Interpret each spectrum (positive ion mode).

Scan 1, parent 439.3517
strong (>30%): 95.0862 [C7H11+] 107.0856 [C8H11+] 121.1013 [C9H13+] 133.1005 [C10H13+] 135.0798 [C9H11O+] 135.1174 [C10H15+] 145.0999 [C11H13+] 159.1163 [C12H15+] 161.1322 [C12H17+] 175.1461 [C13H19+] 187.1485 [C14H19+] 189.1623 [C14H21+] 201.1609 203.1804 [C15H23+]
Result: Tentative composition C30H47O2+. Confidence 0.79. Observed at 6.9 min.

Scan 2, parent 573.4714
strong (>30%): 135.1173 [C10H15+] 217.1954 [C16H25+] 235.2058 [C16H27O+] 253.2113
medium (5-30%): 121.1001 [C9H13+] 133.1025 [C10H13+] 151.1138 153.1266 [C10H17O+] 161.1331 [C12H17+] 165.1285 [C11H17O+] 175.1474 [C13H19+] 179.1440 [C12H19O+] 218.2018 236.2075
Result: Likely formula C33H64O7 ([M+H]+, ion C33H65O7+). Confidence 0.74. Observed at 7.0 min.

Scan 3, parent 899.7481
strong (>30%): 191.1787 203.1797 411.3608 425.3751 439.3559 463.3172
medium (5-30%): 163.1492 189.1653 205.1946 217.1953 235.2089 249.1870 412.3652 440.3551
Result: By mass alone: 163.1492 C12H19+. Observed at 7.2 min.

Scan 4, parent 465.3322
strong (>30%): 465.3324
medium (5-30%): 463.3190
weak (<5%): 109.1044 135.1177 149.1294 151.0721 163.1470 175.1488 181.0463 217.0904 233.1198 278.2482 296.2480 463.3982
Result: Tentative composition C29H46NaO3+. This ion alone may not settle the call. Observed at 7.2 min.

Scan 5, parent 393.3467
strong (>30%): 123.0444 [C7H7O2+]
medium (5-30%): 95.0853 [C7H11+] 109.1017 [C8H13+] 119.0871 [C9H11+] 133.1030 147.1182 [C11H15+] 149.1335 [C11H17+] 163.1482 [C12H19+] 173.1335 [C13H17+] 187.1467 [C14H19+] 189.1652 [C14H21+] 201.1636 [C15H21+] 203.1805 [C15H23+] 393.3503 [C24H45N2O2+ precursor]
Result: Tentative composition C24H45N2O2+. This ion alone may not settle the call. Confidence 0.53. Observed at 7.3 min.

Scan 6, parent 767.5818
strong (>30%): 357.2772 [C24H37O2+] 358.2794
medium (5-30%): 147.1195 161.1319 [C12H17+] 175.1497 [C13H19+] 221.1524 [C14H21O2+] 275.1989 [C18H27O2+] 309.2374 355.2602 [C24H35O2+] 357.2063 [C22H29O4+] 481.3632 [C32H49O3+] 764.5424 765.4562 765.5208
Result: Likely formula C48H78O7 ([M+H]+, ion C48H79O7+). Class: Steroids and steroid derivatives. Confidence 0.85. Observed at 7.3 min.
Structure candidates for C48H78O7 [M+H]+, most likely first: CC(CCC(=O)OC1CCC2(C)C(C1)CC(O)C1C2CCC2(C)C(C(C)CCC(=O)O)CCC12)C1CCC2C3C(O)CC4CC(O)CCC4(C)C3CCC12C 0.22; CC(CCC(=O)OC1CCC2(C)C(CCC3C2CC(O)C2(C)C(C(C)CCC(=O)O)CCC32)C1)C1CCC2C3CCC4CC(O)CCC4(C)C3CC(O)C12C 0.05; not listed 0.73

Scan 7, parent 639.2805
strong (>30%): 563.2652 [C34H35N4O4+ loss of C2H4O3] 567.2958 [C34H39N4O4+ loss of C2O3] 568.2992
medium (5-30%): 422.2432 451.2140 503.2413 535.2708 536.2720 564.2679 566.2866 569.3043 595.2911 [C35H39N4O5+ loss of CO2] 596.2916 639.2834 [C36H39N4O7+ precursor]
Result: Tentative composition C36H39N4O7+. This spectrum alone may not be enough to confirm it. Confidence 0.56. Observed at 7.4 min.

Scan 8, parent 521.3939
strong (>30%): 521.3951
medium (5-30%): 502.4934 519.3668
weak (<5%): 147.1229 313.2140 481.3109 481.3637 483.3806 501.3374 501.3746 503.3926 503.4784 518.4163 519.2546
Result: By mass alone: 147.1229 C5H15N4O+. Observed at 7.6 min.

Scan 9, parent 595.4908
strong (>30%): 95.0864 [C7H11+] 109.1012 [C8H13+] 161.1323 [C12H17+] 261.2208 [C18H29O+] 279.2280 280.2361 593.4401
medium (5-30%): 121.1031 123.1160 [C9H15+] 135.1165 [C10H15+] 137.1331 [C10H17+] 147.1174 [C11H15+] 179.1425 [C12H19O+] 263.2321
Result: Ion formula C36H67O6+; adduct and structure open. Confidence 0.93. Observed at 7.9 min.

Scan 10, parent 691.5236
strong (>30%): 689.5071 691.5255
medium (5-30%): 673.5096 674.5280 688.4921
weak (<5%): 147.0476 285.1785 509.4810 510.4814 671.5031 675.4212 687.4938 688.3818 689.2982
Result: Candidate ion formulas, none certain: C40H71N2O7+ (score 0.15, explains 71%). Neutral losses: H2O to 673.5096. Observed at 7.9 min.

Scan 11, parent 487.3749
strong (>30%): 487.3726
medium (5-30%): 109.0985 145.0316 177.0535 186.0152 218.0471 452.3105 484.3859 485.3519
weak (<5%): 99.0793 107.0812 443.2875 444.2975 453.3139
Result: Unassigned. Observed at 8.0 min.

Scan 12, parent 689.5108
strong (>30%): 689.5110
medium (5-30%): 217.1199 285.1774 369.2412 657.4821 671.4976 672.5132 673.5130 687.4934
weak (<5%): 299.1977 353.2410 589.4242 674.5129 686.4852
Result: Candidate ion formulas, none certain: C38H74O8P+ (score 0.82, explains 92%); C40H69N2O7+ (score 0.12, explains 91%). The first would be C38H73O8P as [M+H]+. If C38H74O8P+: assigned ions: 671.4976 C38H72O7P+, 657.4821 C37H70O7P+, 589.4242 C32H62O7P+, 217.1199 C14H17O2+. Neutral losses: H2O to 671.4976, CH4O to 657.4821. Observed at 8.0 min.

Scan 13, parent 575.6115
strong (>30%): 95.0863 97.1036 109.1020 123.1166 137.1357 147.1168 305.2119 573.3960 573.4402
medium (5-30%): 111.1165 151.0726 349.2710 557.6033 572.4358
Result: Candidate ion formulas, none certain: C40H79O+ (score 0.39, explains 38%). Neutral losses: H2O to 557.6033. By mass alone: 111.1165 C8H15+, 109.1020 C8H13+, 95.0863 C7H11+. Observed at 8.3 min.

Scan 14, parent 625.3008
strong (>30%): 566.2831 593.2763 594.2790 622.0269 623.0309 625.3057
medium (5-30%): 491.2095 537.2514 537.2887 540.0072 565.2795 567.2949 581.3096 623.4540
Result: Neutral losses: CH4O to 593.2763, CO2 to 581.3096, C2H4O2 to 565.2795. Observed at 8.5 min.

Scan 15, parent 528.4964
strong (>30%): 252.2674 [C17H34N+] 256.2634 [C16H34NO+] 264.2672 [C18H34N+] 270.2777 [C17H36NO+] 282.2784 [C18H36NO+] 300.2917 [C18H38NO2+] 492.4742 [C32H62NO2+ loss of 2 H2O] 510.4818 511.4838
medium (5-30%): 238.2512 [C16H32N+] 240.2342 [C15H30NO+] 265.0659 299.2007 493.4784
Result: Tentative composition C32H66NO4+. Confidence 0.79. Observed at 8.6 min.

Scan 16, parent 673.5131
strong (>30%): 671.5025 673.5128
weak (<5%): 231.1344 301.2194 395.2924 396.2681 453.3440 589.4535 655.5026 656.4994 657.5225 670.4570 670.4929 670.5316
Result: Candidate ion formulas, none certain: C40H69N2O6+ (score 0.12, explains 78%). Observed at 8.6 min.

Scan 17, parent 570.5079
strong (>30%): 262.2526 [C18H32N+] 280.2620 [C18H34NO+] 298.2731 [C18H36NO2+] 552.4944 [C34H66NO4+ loss of H2O]
medium (5-30%): 109.1032 133.1027 [C10H13+] 245.2317 250.2515 [C17H32N+] 263.2421 272.2553 [C16H34NO2+] 281.2683 534.4919 [C34H64NO3+ loss of 2 H2O] 567.2955 568.3015
Result: Likely formula C34H67NO5 ([M+H]+, ion C34H68NO5+). Confidence 0.94. Observed at 8.6 min.

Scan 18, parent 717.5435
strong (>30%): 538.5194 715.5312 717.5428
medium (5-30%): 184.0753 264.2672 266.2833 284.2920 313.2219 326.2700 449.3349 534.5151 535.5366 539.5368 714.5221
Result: Tentative composition C45H74NaO5+. This scan alone may not settle the call. Observed at 8.7 min.

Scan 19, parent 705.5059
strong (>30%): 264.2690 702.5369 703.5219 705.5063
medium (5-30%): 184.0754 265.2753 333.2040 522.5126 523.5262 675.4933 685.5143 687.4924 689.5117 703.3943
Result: Neutral losses: H2O to 687.4924, CH2O to 675.4933. Observed at 8.7 min.

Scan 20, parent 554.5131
strong (>30%): 256.2601 262.2507 [C18H32N+] 280.2617 [C18H34NO+] 298.2742 [C18H36NO2+] 299.1955 536.4991 [C34H66NO3+ loss of H2O]
medium (5-30%): 250.2551 [C17H32N+] 263.2545 281.2619 299.2753 300.1992 316.2811 [C18H38NO3+] 497.2820 537.5058
Result: A weak lead: Cer 34:1;O3, C34H67NO4, [M+H]+. Confidence 0.60. Observed at 8.8 min.

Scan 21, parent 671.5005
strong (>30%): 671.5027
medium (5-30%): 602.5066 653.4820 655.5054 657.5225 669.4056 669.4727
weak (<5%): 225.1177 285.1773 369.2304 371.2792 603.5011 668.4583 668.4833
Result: No annotation. Observed at 8.9 min.

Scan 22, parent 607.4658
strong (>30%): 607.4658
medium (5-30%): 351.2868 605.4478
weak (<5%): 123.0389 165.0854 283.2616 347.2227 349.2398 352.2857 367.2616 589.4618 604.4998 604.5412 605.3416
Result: Candidate ion formulas, none certain: C35H63N2O6+ (score 0.19, explains 70%). Observed at 9.0 min.

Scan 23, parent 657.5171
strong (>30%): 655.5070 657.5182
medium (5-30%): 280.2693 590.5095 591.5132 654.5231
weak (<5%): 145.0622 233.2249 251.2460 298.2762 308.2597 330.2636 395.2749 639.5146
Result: Reads as inorganic or metal-containing ion. Confidence 0.80. Observed at 9.0 min.

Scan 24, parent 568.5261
strong (>30%): 262.2520 [C18H32N+] 270.2753 280.2621 [C18H34NO+] 298.2747 [C18H36NO2+] 550.5115
medium (5-30%): 95.0852 [C7H11+] 250.2595 263.2527 299.2638 316.2811 [C18H38NO3+] 532.5117 [C35H66NO2+ loss of 2 H2O] 551.5248 566.4236 566.4632
Result: A weak lead: Cer 35:1;O3, C35H69NO4, [M+H]+. Confidence 0.58. Observed at 9.0 min.

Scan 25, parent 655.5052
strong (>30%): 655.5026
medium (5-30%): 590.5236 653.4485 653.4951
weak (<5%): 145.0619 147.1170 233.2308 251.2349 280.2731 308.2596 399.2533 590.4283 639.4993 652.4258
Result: By mass alone: 147.1170 C11H15+. Observed at 9.0 min.

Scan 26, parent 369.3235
strong (>30%): 187.1225 [C12H15N2+] 369.3250 [C25H41N2+ precursor]
medium (5-30%): 174.1159 186.1143 188.1258 199.1217 [C13H15N2+] 354.3006
weak (<5%): 189.1140 200.1275 213.1351 341.2907 354.2461 355.3161 367.3817
Result: Tentative composition C25H41N2+. Confidence 0.80. Observed at 9.0 min.

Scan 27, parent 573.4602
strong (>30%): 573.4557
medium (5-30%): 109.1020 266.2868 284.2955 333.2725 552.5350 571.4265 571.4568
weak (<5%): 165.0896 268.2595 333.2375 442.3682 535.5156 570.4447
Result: By mass alone: 109.1020 C8H13+. Observed at 9.1 min.

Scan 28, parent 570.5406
strong (>30%): 266.2838 [C18H36N+] 284.2928 [C18H38NO+] 534.5233 [C35H68NO2+ loss of 2 H2O] 552.5338 [C35H70NO3+ loss of H2O]
medium (5-30%): 254.2831 [C17H36N+] 267.2868 268.2634 [C17H34NO+] 280.2986 [C19H38N+] 285.2958 298.3056 302.3043 [C18H40NO2+] 326.3000 535.5215 553.5355
Result: A weak lead: Cer 35:0;O3, C35H71NO4, [M+H]+. Confidence 0.52. Observed at 9.2 min.

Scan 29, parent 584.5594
strong (>30%): 280.2984 [C19H38N+] 284.2923 [C18H38NO+] 298.3055 548.5452 [C36H70NO2+ loss of 2 H2O] 566.5450 [C36H72NO3+ loss of H2O] 567.5534
medium (5-30%): 254.2858 [C17H36N+] 266.2823 [C18H36N+] 268.2612 [C17H34NO+] 281.3064 508.5104 [C33H66NO2+ loss of C3H8O2] 509.5044 549.5536 568.5552
Result: Ion formula C36H74NO4+; adduct and structure open. Class: Sphingolipids. Confidence 0.94. Observed at 9.4 min.

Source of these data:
Source given for the study: animalia
Mass spectrometer: maXis
Preparation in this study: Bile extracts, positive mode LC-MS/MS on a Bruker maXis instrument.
Material: feces
Method: positive mode LC-MS/MS, maXis
Title: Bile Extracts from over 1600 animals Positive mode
